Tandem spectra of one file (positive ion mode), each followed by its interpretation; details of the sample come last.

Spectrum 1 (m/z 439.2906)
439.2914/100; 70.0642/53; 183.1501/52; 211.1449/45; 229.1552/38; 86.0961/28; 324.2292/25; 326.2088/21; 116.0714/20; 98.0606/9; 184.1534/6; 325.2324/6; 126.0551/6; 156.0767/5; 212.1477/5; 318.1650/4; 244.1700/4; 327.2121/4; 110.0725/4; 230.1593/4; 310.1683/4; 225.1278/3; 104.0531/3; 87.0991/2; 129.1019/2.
Ion C22H39N4O5+, likely [M+H]+ of C22H38N4O5; structure open. Confidence 0.96. Retention 76 s.
Fragment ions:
- 439.2914 = C22H39N4O5+ (precursor)
- 326.2088 = C16H28N3O4+
- 324.2292 = C17H30N3O3+
- 244.1700 = C16H22NO+
- 225.1278 = C16H17O+
- 211.1449 = C11H19N2O2+
- 156.0767 = C6H10N3O2+
- 129.1019 = C6H13N2O+
- 126.0551 = C6H8NO2+
- 116.0714 = C5H10NO2+
- 98.0606 = C5H8NO+
- 86.0961 = C5H12N+
Ranked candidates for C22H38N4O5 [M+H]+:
- CC(C)CC(N)C(=O)N1CCCC1C(=O)NC(CC(C)C)C(=O)N1CCCC1C(=O)O (in silico), p=0.07
- CCC(C)C(N)C(=O)N1CCCC1C(=O)NC(CC(C)C)C(=O)N1CCCC1C(=O)O (in silico), p=0.04
- CCC(C)C(NC(=O)C1CCCN1C(=O)C(N)CC(C)C)C(=O)N1CCCC1C(=O)O (in silico), p=0.03
- something else, p=0.86

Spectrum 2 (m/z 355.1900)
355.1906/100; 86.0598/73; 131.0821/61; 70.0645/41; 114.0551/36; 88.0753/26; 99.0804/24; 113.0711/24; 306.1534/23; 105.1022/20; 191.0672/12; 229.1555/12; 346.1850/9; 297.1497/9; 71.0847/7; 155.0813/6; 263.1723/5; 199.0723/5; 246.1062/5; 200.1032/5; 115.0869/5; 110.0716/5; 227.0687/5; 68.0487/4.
Small ions: 115.0869 C5H11N2O+, 114.0551 C5H8NO2+, 113.0711 C5H9N2O+, 105.1022 C4H13N2O+, 88.0753 C4H10NO+, 86.0598 C4H8NO+, 71.0847 C5H11+, 70.0645 C4H8N+. Commonly read as 70.0645 (proline immonium), though other structures fit. Retention 93 s.

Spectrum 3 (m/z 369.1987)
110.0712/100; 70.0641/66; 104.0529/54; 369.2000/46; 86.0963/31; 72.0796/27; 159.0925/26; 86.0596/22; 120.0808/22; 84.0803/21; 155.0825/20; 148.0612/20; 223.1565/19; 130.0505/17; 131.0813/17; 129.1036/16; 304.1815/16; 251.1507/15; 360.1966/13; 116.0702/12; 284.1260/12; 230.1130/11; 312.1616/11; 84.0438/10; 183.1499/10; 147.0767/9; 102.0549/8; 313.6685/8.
Small ions: 147.0767 C5H11N2O3+, 131.0813 C5H11N2O2+, 130.0505 C5H8NO3+, 116.0702 C5H10NO2+, 110.0712 C5H8N3+, 102.0549 C4H8NO2+, 86.0963 C5H12N+, 86.0596 C4H8NO+, 84.0803 C5H10N+, 84.0438 C4H6NO+. Commonly read as 110.0712 (histidine immonium), 86.0963 (leucine or isoleucine immonium), 84.0803 (lysine or pipecolate immonium), though other structures fit. Retention 245 s.

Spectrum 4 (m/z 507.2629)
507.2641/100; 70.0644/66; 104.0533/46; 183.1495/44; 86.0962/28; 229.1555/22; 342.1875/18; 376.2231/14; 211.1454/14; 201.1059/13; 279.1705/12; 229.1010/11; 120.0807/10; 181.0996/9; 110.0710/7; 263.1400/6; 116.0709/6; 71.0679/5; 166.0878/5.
Ion C25H39N4O5S+, likely [M+H]+ of C25H38N4O5S; structure open. Confidence 0.72. Retention 343 s.
Fragment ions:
- 507.2641 = C25H39N4O5S+ (precursor)
- 376.2231 = C20H30N3O4+
- 279.1705 = C15H23N2O3+
- 263.1400 = C14H19N2O3+
- 211.1454 = C11H19N2O2+
- 201.1059 = C9H17N2OS+
- 116.0709 = C5H10NO2+
- 110.0710 = C5H8N3+
- 104.0533 = C4H10NS+
- 86.0962 = C5H12N+
- 70.0644 = C4H8N+
Ranked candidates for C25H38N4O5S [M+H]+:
- CCC(C)C(NC(=O)C1CCCN1C(=O)C(N)CCSC)C(=O)NC(Cc1ccccc1)C(=O)O (in silico), p=0.15
- something else, p=0.85

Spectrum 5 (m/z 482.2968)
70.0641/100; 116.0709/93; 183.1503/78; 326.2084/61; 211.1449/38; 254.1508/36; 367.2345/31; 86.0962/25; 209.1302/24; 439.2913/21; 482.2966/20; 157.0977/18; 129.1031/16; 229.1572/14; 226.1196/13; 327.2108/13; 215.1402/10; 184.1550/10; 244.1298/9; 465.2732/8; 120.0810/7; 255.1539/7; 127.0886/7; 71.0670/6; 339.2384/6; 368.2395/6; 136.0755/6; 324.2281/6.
Ion C23H40N5O6+, likely [M+H]+ of C23H39N5O6; structure open. Likely class: Polypeptides. Confidence 1.00. Retention 386 s.
Fragment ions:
- 482.2966 = C23H40N5O6+ (precursor)
- 465.2732 = C23H37N4O6+ (NH3 lost)
- 439.2913 = C22H39N4O5+ (HNCO lost)
- 367.2345 = C18H31N4O4+
- 339.2384 = C17H31N4O3+
- 326.2084 = C16H28N3O4+
- 324.2281 = C17H30N3O3+
- 254.1508 = C12H20N3O3+
- 244.1298 = C10H18N3O4+
- 226.1196 = C10H16N3O3+
- 215.1402 = C10H19N2O3+
- 211.1449 = C11H19N2O2+
- 209.1302 = C11H17N2O2+
- 157.0977 = C7H13N2O2+
- 136.0755 = C8H10NO+
- 129.1031 = C6H13N2O+
- 116.0709 = C5H10NO2+
- 86.0962 = C5H12N+

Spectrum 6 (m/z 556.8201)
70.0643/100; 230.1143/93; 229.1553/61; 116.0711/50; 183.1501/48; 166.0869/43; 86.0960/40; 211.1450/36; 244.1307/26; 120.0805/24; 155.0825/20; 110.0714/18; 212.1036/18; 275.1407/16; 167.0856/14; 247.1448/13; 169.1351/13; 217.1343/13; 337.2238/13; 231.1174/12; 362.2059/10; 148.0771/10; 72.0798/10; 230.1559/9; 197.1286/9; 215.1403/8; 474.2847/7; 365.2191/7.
Small ions: 116.0711 C5H10NO2+, 86.0960 C5H12N+, 70.0643 C4H8N+. Commonly read as 86.0960 (leucine or isoleucine immonium), 70.0643 (proline immonium), though other structures fit. Retention 389 s.

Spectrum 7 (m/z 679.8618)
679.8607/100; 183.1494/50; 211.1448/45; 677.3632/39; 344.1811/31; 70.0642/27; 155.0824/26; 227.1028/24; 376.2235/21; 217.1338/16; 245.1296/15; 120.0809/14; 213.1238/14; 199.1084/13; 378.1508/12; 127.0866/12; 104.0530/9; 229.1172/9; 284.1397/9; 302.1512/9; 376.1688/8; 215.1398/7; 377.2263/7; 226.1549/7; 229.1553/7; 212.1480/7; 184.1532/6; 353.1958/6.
Unknown. Retention 402 s.

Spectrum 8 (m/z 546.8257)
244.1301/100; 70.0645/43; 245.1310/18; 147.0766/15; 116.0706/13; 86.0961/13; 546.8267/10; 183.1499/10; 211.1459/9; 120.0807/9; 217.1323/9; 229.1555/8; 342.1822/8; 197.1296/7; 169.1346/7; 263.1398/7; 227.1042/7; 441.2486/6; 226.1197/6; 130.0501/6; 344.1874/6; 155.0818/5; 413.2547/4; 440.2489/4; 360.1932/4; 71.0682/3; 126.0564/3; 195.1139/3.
Small ions: 169.1346 C9H17N2O+, 147.0766 C5H11N2O3+, 130.0501 C5H8NO3+, 116.0706 C5H10NO2+, 86.0961 C5H12N+, 70.0645 C4H8N+. Commonly read as 70.0645 (proline immonium), though other structures fit. Retention 405 s.

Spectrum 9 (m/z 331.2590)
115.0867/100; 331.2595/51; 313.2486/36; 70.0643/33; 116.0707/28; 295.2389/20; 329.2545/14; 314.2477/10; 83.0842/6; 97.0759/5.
Tentatively 3-hydroxylauroyl ornithine, CCCCCCCCCC(O)CC(=O)NC(CCCN)C(=O)O or a related isomer (C17H34N2O4, [M+H]+). Likely class: Carboxylic acids and derivatives. Confidence 0.60. Retention 449 s.
Fragment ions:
- 313.2486 = C17H33N2O3+ (H2O lost)
- 295.2389 = C17H31N2O2+ (2 H2O lost)
- 116.0707 = C5H10NO2+
- 115.0867 = C5H11N2O+
- 97.0759 = C5H9N2+
- 70.0643 = C4H8N+
Ranked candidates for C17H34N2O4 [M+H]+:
- 3-hydroxylauroyl ornithine, CCCCCCCCCC(O)CC(=O)NC(CCCN)C(=O)O, p=0.60
- something else, p=0.40

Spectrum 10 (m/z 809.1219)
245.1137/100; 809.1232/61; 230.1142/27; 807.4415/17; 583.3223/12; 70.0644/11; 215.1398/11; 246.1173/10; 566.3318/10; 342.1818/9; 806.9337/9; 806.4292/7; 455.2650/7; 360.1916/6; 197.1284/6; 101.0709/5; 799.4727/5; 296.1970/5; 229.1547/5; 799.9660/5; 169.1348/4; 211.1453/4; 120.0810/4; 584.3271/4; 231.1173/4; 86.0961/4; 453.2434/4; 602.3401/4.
Small ions: 101.0709 C4H9N2O+, 70.0644 C4H8N+. Retention 452 s.

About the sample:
Species: Burkholderia
Acquired on: impact
Extract: solid-phase extraction
Strain: Burkholderia thailandensis E264
Medium: LB
Time: 24 h
Project: Burkholderia trimethoprim LB
Keywords: Burkholderia, Trimethoprim
Repository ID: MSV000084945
